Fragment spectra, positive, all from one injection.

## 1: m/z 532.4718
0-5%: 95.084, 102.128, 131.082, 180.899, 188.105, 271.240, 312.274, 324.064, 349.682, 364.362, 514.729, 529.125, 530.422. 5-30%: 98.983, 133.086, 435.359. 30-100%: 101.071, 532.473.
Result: Best ion formula, uncertain: C34H62NO3+. A better scan would help confirm this. RT 563 s.

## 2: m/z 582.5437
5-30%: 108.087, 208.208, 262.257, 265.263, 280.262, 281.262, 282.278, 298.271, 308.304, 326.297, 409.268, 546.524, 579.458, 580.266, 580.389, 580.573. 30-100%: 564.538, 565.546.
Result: Composition C36H72NO4+; not identified further. RT 571 s.

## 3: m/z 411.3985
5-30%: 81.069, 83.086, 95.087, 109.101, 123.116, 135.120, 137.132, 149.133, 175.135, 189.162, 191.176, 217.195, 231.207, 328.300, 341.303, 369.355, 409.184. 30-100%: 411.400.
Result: Low-mass fragments fit 137.132 C10H17+, 123.116 C9H15+, 109.101 C8H13+, 81.069 C6H9+. RT 577 s.

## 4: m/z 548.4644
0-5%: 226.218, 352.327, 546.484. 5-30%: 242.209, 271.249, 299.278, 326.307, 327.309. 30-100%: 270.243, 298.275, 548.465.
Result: Composition C32H63NNaO4+; not identified further. Another ion of the same compound would help confirm this. RT 577 s.

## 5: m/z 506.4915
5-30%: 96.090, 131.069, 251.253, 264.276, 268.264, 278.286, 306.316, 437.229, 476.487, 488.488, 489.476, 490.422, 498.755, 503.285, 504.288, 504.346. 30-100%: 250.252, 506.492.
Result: Likely formula C33H65NO3 ([M+H-H2O]+, ion C33H64NO2+). RT 579 s.

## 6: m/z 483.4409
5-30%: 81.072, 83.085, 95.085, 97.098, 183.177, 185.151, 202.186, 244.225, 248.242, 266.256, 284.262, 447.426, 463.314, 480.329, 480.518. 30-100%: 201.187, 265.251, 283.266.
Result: Best ion formula, uncertain: C30H59O4+. Some main peaks are unassigned, so the spectrum may be mixed. RT 582 s.

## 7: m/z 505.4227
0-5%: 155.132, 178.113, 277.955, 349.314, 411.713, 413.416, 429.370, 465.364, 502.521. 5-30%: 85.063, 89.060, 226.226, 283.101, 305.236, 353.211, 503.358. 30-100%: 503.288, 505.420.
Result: Composition C30H58NaO4+; not identified further. Another ion of the same compound would help confirm this. RT 582 s.

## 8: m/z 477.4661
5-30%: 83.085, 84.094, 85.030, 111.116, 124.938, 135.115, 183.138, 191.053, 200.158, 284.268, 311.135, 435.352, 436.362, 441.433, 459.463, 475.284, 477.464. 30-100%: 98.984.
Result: Best ion formula, uncertain: C32H61O2+. Another ion of the same compound would help confirm this. Some main peaks are unassigned, so the spectrum may be mixed. RT 590 s.

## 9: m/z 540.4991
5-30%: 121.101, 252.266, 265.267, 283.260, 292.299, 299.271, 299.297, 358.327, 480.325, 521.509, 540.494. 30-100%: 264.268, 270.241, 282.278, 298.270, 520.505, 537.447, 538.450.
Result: Best ion formula, uncertain: C33H66NO4+. Some main peaks are unassigned, so the spectrum may be mixed. RT 593 s.

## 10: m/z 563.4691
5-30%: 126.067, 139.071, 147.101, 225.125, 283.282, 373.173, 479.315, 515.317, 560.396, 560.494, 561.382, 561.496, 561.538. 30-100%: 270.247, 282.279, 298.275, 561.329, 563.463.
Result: Low-mass fragments fit 147.101 C7H15O3+. RT 594 s.

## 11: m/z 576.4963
0-5%: 226.211, 299.278, 327.301, 354.339, 574.517. 5-30%: 271.244, 298.273 [C18H36NO2+], 326.303 [C20H40NO2+]. 30-100%: 270.242 [C16H32NO2+], 576.495 [precursor].
Result: Best ion formula, uncertain: C34H67NNaO4+. Another ion of the same compound would help confirm this. RT 611 s.

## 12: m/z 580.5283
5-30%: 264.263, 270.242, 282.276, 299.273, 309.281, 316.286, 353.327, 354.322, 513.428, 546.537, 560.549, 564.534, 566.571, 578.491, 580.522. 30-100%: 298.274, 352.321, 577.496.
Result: Best ion formula, uncertain: C36H70NO4+. RT 615 s.

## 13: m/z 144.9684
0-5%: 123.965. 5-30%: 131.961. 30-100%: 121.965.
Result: Likely inorganic or metal-containing ion. RT 621 s.

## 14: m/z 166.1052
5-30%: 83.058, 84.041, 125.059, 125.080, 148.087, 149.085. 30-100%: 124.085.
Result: Low-mass fragments fit 124.085 C6H10N3+. RT 625 s.

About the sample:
Sample origin: Homo sapiens
Acquired on: maXis impact HD
Sample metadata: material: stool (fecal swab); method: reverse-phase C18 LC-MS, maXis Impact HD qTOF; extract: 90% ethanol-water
Title: American Gut Phase 1 - Metabolomics
Repository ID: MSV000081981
